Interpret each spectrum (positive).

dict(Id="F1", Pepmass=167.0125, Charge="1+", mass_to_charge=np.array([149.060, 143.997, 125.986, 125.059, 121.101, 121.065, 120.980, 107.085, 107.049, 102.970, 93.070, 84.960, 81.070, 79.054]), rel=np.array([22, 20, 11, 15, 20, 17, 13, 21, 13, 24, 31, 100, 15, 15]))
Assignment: Reads as inorganic or metal-containing ion. This scan alone may not settle the call. Confidence 0.78. It comes off at 388 s.

dict(Id="F2", Pepmass=295.2262, Charge="1+", mass_to_charge=np.array([277.215, 179.143, 151.111, 135.117, 121.101, 107.085, 99.080, 95.085, 93.070, 83.085, 81.070, 79.054, 71.085, 67.054]), rel=np.array([48, 100, 14, 39, 34, 28, 37, 32, 40, 14, 38, 20, 42, 21]), label=["C18H29O2+ (H2O lost)", "C12H19O+", "C10H15O+", "C10H15+", "C9H13+", "C8H11+", "C6H11O+", "C7H11+", "C7H9+", "C6H11+", "C6H9+", "C6H7+", "C5H11+", "C5H7+"])
Assignment: A weak lead: FA 18:3;O, C18H30O3, [M+H]+. Confidence 0.53. It comes off at 401 s.

dict(Id="F3", Pepmass=179.0699, Charge="1+", mass_to_charge=np.array([179.070, 162.063, 161.059, 151.075, 138.091, 138.055, 137.059, 133.064, 123.044, 120.044, 119.049, 105.070, 57.070, 56.965]), rel=np.array([49, 6, 100, 5, 5, 11, 5, 53, 10, 45, 11, 10, 9, 10]), label=["C10H11O3+ precursor", "", "C10H9O2+ (H2O lost)", "C9H11O2+ (CO lost)", "", "", "C8H9O2+ (C2H2O lost)", "C9H9O+ (CH2O2 lost)", "C7H7O2+ (C3H4O lost)", "", "C8H7O+ (C2H4O2 lost)", "C8H9+ (C2H2O3 lost)", "", ""])
Assignment: Likely formula C10H10O3 ([M+H]+, ion C10H11O3+). Confidence 0.86. It comes off at 392 s.

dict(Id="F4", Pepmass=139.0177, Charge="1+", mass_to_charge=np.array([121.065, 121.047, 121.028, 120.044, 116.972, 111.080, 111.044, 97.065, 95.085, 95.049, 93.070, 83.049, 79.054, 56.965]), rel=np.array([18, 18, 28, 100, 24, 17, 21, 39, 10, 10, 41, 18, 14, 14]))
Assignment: Unassigned. It comes off at 426 s.

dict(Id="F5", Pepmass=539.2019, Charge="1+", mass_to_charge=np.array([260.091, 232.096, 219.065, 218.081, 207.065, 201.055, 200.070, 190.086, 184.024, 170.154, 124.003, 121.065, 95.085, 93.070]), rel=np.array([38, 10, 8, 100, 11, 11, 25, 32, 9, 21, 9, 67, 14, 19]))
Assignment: Formula candidates: C28H31N2O9+ 0.10. Low-mass fragments fit 170.154 C10H20NO+, 121.065 C8H9O+, 95.085 C7H11+, 93.070 C7H9+. It comes off at 436 s.

dict(Id="F6", Pepmass=383.2576, Charge="1+", mass_to_charge=np.array([340.283, 339.271, 338.268, 324.252, 296.258, 250.252, 135.117, 135.080, 121.101, 109.101, 107.085, 95.085, 93.070, 81.070]), rel=np.array([47, 35, 100, 68, 54, 88, 35, 39, 44, 39, 40, 70, 42, 46]), label=["", "", "", "", "", "", "C10H15+", "C9H11O+", "C9H13+", "C8H13+", "C8H11+", "C7H11+", "C7H9+", "C6H9+"])
Assignment: Ion formula C25H35O3+; adduct and structure open. Confidence 1.00. It comes off at 387 s.

dict(Id="F7", Pepmass=208.0964, Charge="1+", mass_to_charge=np.array([208.096, 191.070, 176.070, 167.070, 167.012, 158.060, 148.075, 148.039, 143.996, 125.986, 120.081, 108.044, 102.970, 84.959]), rel=np.array([100, 16, 57, 10, 15, 12, 24, 46, 29, 15, 23, 9, 14, 61]), label=["C11H14NO3+ precursor", "C11H11O3+ (NH3 lost)", "C10H10NO2+ (CH4O lost)", "C9H11O3+ (C2H3N lost)", "", "C10H8NO+ (CH6O2 lost)", "C9H10NO+ (C2H4O2 lost)", "C8H6NO2+ (C3H8O lost)", "", "", "C8H10N+ (C3H4O3 lost)", "C6H6NO+", "", ""])
Assignment: Ion formula probably C11H14NO3+. Confidence 0.77. It comes off at 417 s.

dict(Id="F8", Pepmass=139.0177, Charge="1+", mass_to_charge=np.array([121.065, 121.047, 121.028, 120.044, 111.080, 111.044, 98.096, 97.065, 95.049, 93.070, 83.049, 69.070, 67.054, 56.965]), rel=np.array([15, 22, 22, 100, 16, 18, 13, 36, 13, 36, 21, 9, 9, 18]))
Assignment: Reads as calcium adduct ion (CaC4H7N2O+). This scan alone may not settle the call. Confidence 0.77. It comes off at 399 s.

dict(Id="F9", Pepmass=179.0698, Charge="1+", mass_to_charge=np.array([179.070, 161.059, 138.055, 133.065, 123.044, 120.044, 119.049, 105.070, 95.085, 91.054, 81.070, 79.054, 67.054, 56.965]), rel=np.array([51, 100, 11, 50, 6, 48, 12, 11, 10, 8, 11, 6, 7, 11]), label=["C10H11O3+ precursor", "C10H9O2+ (H2O lost)", "", "C9H9O+ (CH2O2 lost)", "C7H7O2+ (C3H4O lost)", "", "C8H7O+ (C2H4O2 lost)", "C8H9+ (C2H2O3 lost)", "C7H11+ (C3O3 lost)", "C7H7+ (C3H4O3 lost)", "C6H9+ (C4H2O3 lost)", "C6H7+", "C5H7+", ""])
Assignment: Likely formula C10H10O3 ([M+H]+, ion C10H11O3+). Confidence 0.86. It comes off at 402 s.

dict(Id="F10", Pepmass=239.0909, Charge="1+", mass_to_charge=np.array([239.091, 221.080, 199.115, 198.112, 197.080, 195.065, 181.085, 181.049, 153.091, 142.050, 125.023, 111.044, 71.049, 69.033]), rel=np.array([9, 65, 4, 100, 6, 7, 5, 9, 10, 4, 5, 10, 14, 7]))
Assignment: Likely formula C12H14O5 ([M+H]+, ion C12H15O5+). Much of the strong signal is not assigned to this ion. It comes off at 425 s.

dict(Id="F11", Pepmass=239.0909, Charge="1+", mass_to_charge=np.array([239.091, 221.080, 198.112, 197.081, 195.065, 193.086, 181.085, 181.049, 179.070, 153.091, 125.023, 111.044, 71.049, 69.033]), rel=np.array([11, 63, 100, 9, 8, 4, 6, 13, 4, 10, 5, 10, 20, 8]), label=["C12H15O5+ precursor", "C12H13O4+ (H2O lost)", "", "C10H13O4+ (C2H2O lost)", "C10H11O4+ (C2H4O lost)", "", "C10H13O3+ (C2H2O2 lost)", "C9H9O4+ (C3H6O lost)", "C10H11O3+ (C2H4O2 lost)", "C9H13O2+ (C3H2O3 lost)", "C6H5O3+", "C6H7O2+", "C4H7O+", "C4H5O+"])
Assignment: Likely formula C12H14O5 ([M+H]+, ion C12H15O5+). Confidence 0.96. It comes off at 404 s.
Ranked candidates for C12H14O5 [M+H]+: Radicinol, CC=Cc1cc2c(c(=O)o1)C(O)C(O)C(C)O2, p=0.20; CC=Cc1cc2c(c(=O)o1)C(O)C(C(C)O)O2, p=0.13; none of these, p=0.67

dict(Id="F12", Pepmass=208.0965, Charge="1+", mass_to_charge=np.array([208.096, 191.070, 176.070, 167.106, 167.012, 158.060, 151.039, 148.075, 148.039, 143.997, 125.986, 120.081, 102.970, 84.960]), rel=np.array([100, 18, 59, 10, 16, 12, 9, 24, 42, 34, 14, 23, 14, 62]), label=["C11H14NO3+ precursor", "C11H11O3+ (NH3 lost)", "C10H10NO2+ (CH4O lost)", "", "", "C10H8NO+ (CH6O2 lost)", "C8H7O3+ (C3H7N lost)", "C9H10NO+ (C2H4O2 lost)", "C8H6NO2+ (C3H8O lost)", "", "", "C8H10N+ (C3H4O3 lost)", "", ""])
Assignment: Ion formula probably C11H14NO3+. Confidence 0.77. It comes off at 406 s.

dict(Id="F13", Pepmass=400.2473, Charge="1+", mass_to_charge=np.array([400.247, 382.237, 340.284, 338.268, 296.294, 250.252, 201.163, 196.096, 145.101, 119.085, 107.085, 105.070, 95.085, 81.070]), rel=np.array([38, 18, 26, 58, 31, 21, 100, 37, 31, 50, 23, 24, 20, 22]), label=["C24H34NO4+ precursor", "C24H32NO3+ (H2O lost)", "", "", "", "", "C15H21+", "C10H14NO3+", "C11H13+", "C9H11+", "C8H11+", "C8H9+", "C7H11+", "C6H9+"])
Assignment: Likely formula C24H33NO4 ([M+H]+, ion C24H34NO4+). Confidence 0.88. It comes off at 390 s.
Ranked candidates for C24H33NO4 [M+H]+: CC=CC=CC1C=CC2CC(C)CCC2C1(C)C(=O)C1C(=O)NC(C(C)O)C1=O, p=0.26; CC=CC=CC1C=CC2CC(C)CCC2C1(C)C(O)=C1C(=O)C(CO)N(C)C1=O, p=0.16; none of these, p=0.58

dict(Id="F14", Pepmass=278.1018, Charge="1+", mass_to_charge=np.array([278.105, 218.081, 202.034, 190.086, 184.024, 156.029, 140.034, 138.018, 124.003, 121.065, 95.085, 93.070, 81.070, 67.054]), rel=np.array([7, 12, 27, 8, 29, 8, 18, 20, 10, 100, 28, 18, 8, 6]), label=["", "C12H12NO3+ from *C1NC(=O)C(=C(O)C=CC=CC=CC)C1=O", "", "C11H12NO2+ (C3H4O3 lost)", "C7H6NO5+ from *C(O)=C1C(=O)NC(CC(=O)O)C1=O", "C6H6NO4+", "C6H6NO3+", "C6H4NO3+", "", "C8H9O+", "C7H11+ from *C=CC=CC=CC", "C7H9+ from *C=CC=CC=CC", "C6H9+", "C5H7+ from *C=CC=CC"])
Assignment: Likely MCA17-1, CC=CC=CC=CC(O)=C1C(=O)NC(CC(=O)O)C1=O (C14H15NO5, [M+H]+). Confidence 0.73. It comes off at 423 s.
Ranked candidates for C14H15NO5 [M+H]+: MCA17-1, CC=CC=CC=CC(O)=C1C(=O)NC(CC(=O)O)C1=O, p=0.73; none of these, p=0.27

dict(Id="F15", Pepmass=232.0964, Charge="1+", mass_to_charge=np.array([232.097, 215.070, 214.086, 213.163, 204.102, 191.070, 190.086, 161.096, 156.029, 138.018, 124.039, 121.065, 95.085, 93.070]), rel=np.array([22, 5, 10, 4, 17, 17, 4, 6, 100, 52, 5, 6, 36, 4]), label=["C13H14NO3+ precursor", "C13H11O3+ (NH3 lost)", "C13H12NO2+ (H2O lost)", "", "C12H14NO2+ (CO lost)", "C11H11O3+ (C2H3N lost)", "C11H12NO2+ (C2H2O lost)", "C11H13O+ (C2HNO2 lost)", "", "C6H4NO3+ (C7H10 lost)", "C6H6NO2+", "C8H9O+", "C7H11+", "C7H9+"])
Assignment: Ion formula probably C13H14NO3+. Confidence 0.63. It comes off at 403 s.
Ranked candidates for C13H13NO3 [M+H]+: C=C1NC(=O)C(C(=O)C=CC=CC=CC)=C1O (in silico), p=0.13; none of these, p=0.87

dict(Id="F16", Pepmass=232.0963, Charge="1+", mass_to_charge=np.array([232.096, 215.070, 214.086, 213.127, 204.101, 191.070, 171.116, 156.029, 138.018, 124.039, 121.065, 95.085, 93.070, 81.070]), rel=np.array([22, 5, 12, 5, 18, 17, 5, 100, 48, 6, 6, 32, 5, 5]), label=["C13H14NO3+ precursor", "C13H11O3+ (NH3 lost)", "C13H12NO2+ (H2O lost)", "", "C12H14NO2+ (CO lost)", "C11H11O3+ (C2H3N lost)", "", "", "C6H4NO3+ (C7H10 lost)", "C6H6NO2+", "C8H9O+", "C7H11+", "C7H9+", "C6H9+"])
Assignment: Ion formula probably C13H14NO3+. Confidence 0.63. It comes off at 418 s.
Ranked candidates for C13H13NO3 [M+H]+: C=C1NC(=O)C(C(=O)C=CC=CC=CC)=C1O (in silico), p=0.13; none of these, p=0.87

dict(Id="F17", Pepmass=179.0700, Charge="1+", mass_to_charge=np.array([179.070, 161.059, 151.075, 138.091, 138.055, 137.059, 133.065, 120.044, 119.049, 105.070, 91.054, 69.033, 58.065, 56.965]), rel=np.array([55, 100, 5, 5, 13, 6, 53, 57, 14, 11, 5, 6, 6, 9]), label=["C10H11O3+ precursor", "C10H9O2+ (H2O lost)", "C9H11O2+ (CO lost)", "", "", "C8H9O2+ (C2H2O lost)", "C9H9O+ (CH2O2 lost)", "", "C8H7O+ (C2H4O2 lost)", "C8H9+ (C2H2O3 lost)", "C7H7+ (C3H4O3 lost)", "C4H5O+", "", ""])
Assignment: Likely formula C10H10O3 ([M+H]+, ion C10H11O3+). Confidence 0.86. It comes off at 429 s.

dict(Id="F18", Pepmass=278.1018, Charge="1+", mass_to_charge=np.array([218.081, 202.034, 184.024, 163.148, 156.029, 140.034, 138.018, 124.003, 121.065, 107.085, 95.085, 93.070, 81.070, 67.054]), rel=np.array([12, 27, 32, 11, 9, 17, 20, 10, 100, 10, 26, 28, 11, 9]), label=["C12H12NO3+ from *C1NC(=O)C(=C(O)C=CC=CC=CC)C1=O", "", "C7H6NO5+ from *C(O)=C1C(=O)NC(CC(=O)O)C1=O", "", "C6H6NO4+", "C6H6NO3+", "C6H4NO3+", "", "C8H9O+", "C8H11+", "C7H11+ from *C=CC=CC=CC", "C7H9+ from *C=CC=CC=CC", "C6H9+", "C5H7+ from *C=CC=CC"])
Assignment: Likely MCA17-1, CC=CC=CC=CC(O)=C1C(=O)NC(CC(=O)O)C1=O (C14H15NO5, [M+H]+). Confidence 0.73. It comes off at 412 s.
Ranked candidates for C14H15NO5 [M+H]+: MCA17-1, CC=CC=CC=CC(O)=C1C(=O)NC(CC(=O)O)C1=O, p=0.73; none of these, p=0.27

dict(Id="F19", Pepmass=297.2418, Charge="1+", mass_to_charge=np.array([279.231, 257.042, 256.263, 208.096, 176.070, 147.116, 121.101, 109.101, 99.080, 95.085, 83.085, 81.070, 71.085, 67.054]), rel=np.array([72, 100, 24, 69, 24, 40, 22, 34, 70, 55, 22, 58, 67, 31]), label=["C18H31O2+ (H2O lost)", "", "", "", "", "C11H15+", "C9H13+", "C8H13+", "C6H11O+", "C7H11+", "C6H11+", "C6H9+", "C5H11+", "C5H7+"])
Assignment: Ion formula C18H33O3+; adduct and structure open. Confidence 1.00. It comes off at 418 s.

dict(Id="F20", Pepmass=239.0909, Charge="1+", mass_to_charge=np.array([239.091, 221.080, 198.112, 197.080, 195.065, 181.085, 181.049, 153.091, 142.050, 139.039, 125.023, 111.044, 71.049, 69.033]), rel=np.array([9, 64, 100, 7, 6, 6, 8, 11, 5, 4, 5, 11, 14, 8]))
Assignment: Likely formula C12H14O5 ([M+H]+, ion C12H15O5+). Much of the strong signal is not assigned to this ion. It comes off at 436 s.

dict(Id="F21", Pepmass=337.2729, Charge="1+", mass_to_charge=np.array([337.273, 240.966, 123.117, 121.101, 109.101, 97.101, 95.085, 93.070, 83.085, 81.070, 69.070, 67.054, 57.034, 55.054]), rel=np.array([100, 20, 16, 15, 31, 16, 57, 17, 27, 58, 38, 40, 16, 20]), label=["C21H37O3+ precursor", "", "C9H15+", "C9H13+", "C8H13+", "C7H13+", "C7H11+", "C7H9+", "C6H11+", "C6H9+", "C5H9+", "C5H7+", "C3H5O+", "C4H7+"])
Assignment: A weak lead: MG 18:2, C21H38O4, [M+H-H2O]+. Confidence 0.69. It comes off at 393 s.

dict(Id="F22", Pepmass=278.1017, Charge="1+", mass_to_charge=np.array([218.081, 202.034, 200.070, 190.086, 184.024, 156.029, 154.049, 140.034, 138.018, 124.003, 121.065, 95.085, 93.070, 81.070]), rel=np.array([13, 26, 6, 9, 31, 9, 8, 23, 21, 12, 100, 27, 19, 7]), label=["C12H12NO3+ from *C1NC(=O)C(=C(O)C=CC=CC=CC)C1=O", "", "C12H10NO2+ (C2H6O3 lost)", "C11H12NO2+ (C3H4O3 lost)", "C7H6NO5+ from *C(O)=C1C(=O)NC(CC(=O)O)C1=O", "C6H6NO4+", "C7H8NO3+", "C6H6NO3+", "C6H4NO3+", "", "C8H9O+", "C7H11+ from *C=CC=CC=CC", "C7H9+ from *C=CC=CC=CC", "C6H9+"])
Assignment: Likely MCA17-1, CC=CC=CC=CC(O)=C1C(=O)NC(CC(=O)O)C1=O (C14H15NO5, [M+H]+). Confidence 0.73. It comes off at 433 s.
Ranked candidates for C14H15NO5 [M+H]+: MCA17-1, CC=CC=CC=CC(O)=C1C(=O)NC(CC(=O)O)C1=O, p=0.73; none of these, p=0.27

dict(Id="F23", Pepmass=740.5201, Charge="1+", mass_to_charge=np.array([600.504, 599.501, 338.276, 337.273, 307.282, 306.278, 123.117, 109.101, 95.085, 93.070, 83.085, 81.070, 69.070, 67.054]), rel=np.array([2, 5, 4, 27, 12, 100, 2, 3, 7, 2, 3, 8, 5, 6]), label=["", "C39H67O4+", "", "C21H37O3+", "", "C20H36NO+", "", "", "C7H11+", "", "", "C6H9+", "C5H9+", "C5H7+"])
Assignment: Likely formula C41H74NO8P ([M+H]+, ion C41H75NO8P+). Class: Glycerophospholipids. Confidence 0.98. It comes off at 434 s.
Ranked candidates for C41H74NO8P [M+H]+: LNAPE 18:2/N-18:2, CCCCCC=CCC=CCCCCCCCC(=O)NCCOP(=O)(O)OCC(O)COC(=O)CCCCCCCC=CCC=CCCCCC, p=0.30; none of these, p=0.70

dict(Id="F24", Pepmass=113.0594, Charge="1+", mass_to_charge=np.array([113.059, 96.081, 96.008, 95.049, 79.054, 70.065, 70.037, 70.029, 69.070, 69.033, 68.049, 67.054, 53.002]), rel=np.array([100, 6, 3, 2, 4, 3, 2, 5, 3, 68, 3, 3, 2]), label=["C6H9O2+ precursor", "", "", "", "", "", "", "", "C5H9+ (CO2 lost)", "C4H5O+ (C2H4O lost)", "", "", ""])
Assignment: Tentatively (Hydroxyethyl)methacrylate, C=C(C)C(=O)OCCO (C6H10O3, [M+H-H2O]+). Confidence 0.67. It comes off at 432 s.
Ranked candidates for C6H10O3 [M+H-H2O]+: (Hydroxyethyl)methacrylate, C=C(C)C(=O)OCCO, p=0.67; none of these, p=0.33

dict(Id="F25", Pepmass=278.1018, Charge="1+", mass_to_charge=np.array([278.104, 218.081, 202.034, 190.086, 184.024, 156.029, 140.034, 138.018, 124.003, 121.065, 95.085, 93.070, 81.070, 67.054]), rel=np.array([7, 13, 27, 9, 33, 9, 11, 22, 11, 100, 29, 19, 10, 7]), label=["C14H16NO5+ precursor", "C12H12NO3+ from *C1NC(=O)C(=C(O)C=CC=CC=CC)C1=O", "", "C11H12NO2+ (C3H4O3 lost)", "C7H6NO5+ from *C(O)=C1C(=O)NC(CC(=O)O)C1=O", "C6H6NO4+", "C6H6NO3+", "C6H4NO3+", "", "C8H9O+", "C7H11+ from *C=CC=CC=CC", "C7H9+ from *C=CC=CC=CC", "C6H9+", "C5H7+ from *C=CC=CC"])
Assignment: Likely MCA17-1, CC=CC=CC=CC(O)=C1C(=O)NC(CC(=O)O)C1=O (C14H15NO5, [M+H]+). Confidence 0.74. It comes off at 386 s.
Ranked candidates for C14H15NO5 [M+H]+: MCA17-1, CC=CC=CC=CC(O)=C1C(=O)NC(CC(=O)O)C1=O, p=0.74; none of these, p=0.26

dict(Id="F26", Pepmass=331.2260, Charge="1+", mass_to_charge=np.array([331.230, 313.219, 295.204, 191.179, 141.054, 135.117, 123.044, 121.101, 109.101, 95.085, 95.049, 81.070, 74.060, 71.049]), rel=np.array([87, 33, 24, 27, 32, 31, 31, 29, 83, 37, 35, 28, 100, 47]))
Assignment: Neutral losses: 2 H2O to 295.204. Low-mass fragments fit 141.054 C7H9O3+, 135.117 C10H15+, 123.044 C7H7O2+, 121.101 C9H13+, 109.101 C8H13+, 95.085 C7H11+, 95.049 C6H7O+, 81.070 C6H9+, 74.060 C3H8NO+, 71.049 C4H7O+. It comes off at 386 s.

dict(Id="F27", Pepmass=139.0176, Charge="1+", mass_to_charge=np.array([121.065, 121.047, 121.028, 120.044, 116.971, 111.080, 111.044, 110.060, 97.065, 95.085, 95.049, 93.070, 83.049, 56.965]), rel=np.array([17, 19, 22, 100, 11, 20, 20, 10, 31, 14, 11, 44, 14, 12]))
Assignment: Reads as calcium adduct ion (CaC4H7N2O+). This scan alone may not settle the call. Confidence 0.77. It comes off at 414 s.

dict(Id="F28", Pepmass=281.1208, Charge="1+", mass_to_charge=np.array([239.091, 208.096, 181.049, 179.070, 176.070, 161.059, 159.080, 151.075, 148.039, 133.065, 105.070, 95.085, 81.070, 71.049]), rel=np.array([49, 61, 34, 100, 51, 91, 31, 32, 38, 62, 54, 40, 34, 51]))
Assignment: Ion formula probably C14H18NO5+. The selected precursor is its M+1 isotope peak. Confidence 0.87. It comes off at 405 s.

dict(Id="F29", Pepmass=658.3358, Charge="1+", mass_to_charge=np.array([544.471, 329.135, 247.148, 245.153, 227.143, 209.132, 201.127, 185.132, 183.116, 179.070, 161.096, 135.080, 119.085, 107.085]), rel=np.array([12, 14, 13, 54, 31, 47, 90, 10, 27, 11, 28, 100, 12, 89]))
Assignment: Formula candidates: C39H48NO8+ 0.47. Low-mass fragments fit 135.080 C9H11O+, 119.085 C9H11+, 107.085 C8H11+. It comes off at 395 s.

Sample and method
Organism or sample type: Alternaria
MS platform: Q Exactive
Preparation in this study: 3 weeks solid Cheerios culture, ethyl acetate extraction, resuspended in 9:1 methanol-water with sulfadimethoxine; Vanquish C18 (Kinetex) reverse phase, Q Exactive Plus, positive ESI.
Material: fungal culture extract
Time: 3 weeks
Extract: ethyl acetate
Method: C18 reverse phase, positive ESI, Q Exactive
Title: Chemical and Genetic Fungal Diversity
Repository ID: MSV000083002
